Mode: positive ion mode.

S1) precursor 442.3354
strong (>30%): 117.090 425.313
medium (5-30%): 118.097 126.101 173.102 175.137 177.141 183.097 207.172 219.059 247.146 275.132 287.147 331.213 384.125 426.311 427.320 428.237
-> Composition C21H48NO8+; not identified further. A better scan would help confirm this. Retention time: 4.2 min.

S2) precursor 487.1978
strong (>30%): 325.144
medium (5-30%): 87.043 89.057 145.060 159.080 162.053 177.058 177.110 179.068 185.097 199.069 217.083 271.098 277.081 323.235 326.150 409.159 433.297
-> Neutral losses: C6H10O5 to 325.144. Low-mass fragments fit 145.060 C5H9N2O3+, 87.043 C4H7O2+. Retention time: 4.2 min.

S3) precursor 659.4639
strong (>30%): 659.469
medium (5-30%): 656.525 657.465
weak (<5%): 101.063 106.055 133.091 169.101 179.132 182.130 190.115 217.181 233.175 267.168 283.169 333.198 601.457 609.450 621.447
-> Tentative composition C36H65O10+. What was isolated is the M+2 isotope of that ion. Retention time: 8.0 min.

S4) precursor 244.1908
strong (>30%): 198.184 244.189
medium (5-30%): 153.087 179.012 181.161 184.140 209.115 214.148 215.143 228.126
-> Tentative composition C13H26NO3+. Retention time: 3.3 min.

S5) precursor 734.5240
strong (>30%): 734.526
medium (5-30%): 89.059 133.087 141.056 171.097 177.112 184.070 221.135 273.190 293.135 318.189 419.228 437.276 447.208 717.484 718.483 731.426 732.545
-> Low-mass fragments fit 89.059 C4H9O2+. Possible markers: 89.059 (polyethylene glycol unit). Retention time: 5.6 min.

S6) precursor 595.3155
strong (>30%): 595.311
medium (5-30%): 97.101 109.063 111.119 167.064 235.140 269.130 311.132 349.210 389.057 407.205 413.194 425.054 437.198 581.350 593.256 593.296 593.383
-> Low-mass fragments fit 97.101 C7H13+. Retention time: 5.5 min.

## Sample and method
Species: Homo sapiens
Acquired on: maXis
Preparation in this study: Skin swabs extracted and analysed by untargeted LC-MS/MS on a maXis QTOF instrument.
Material: skin swab
Clinical group: psoriasis
Dataset: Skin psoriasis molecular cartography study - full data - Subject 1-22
Keywords: Skin, Psoriasis
MassIVE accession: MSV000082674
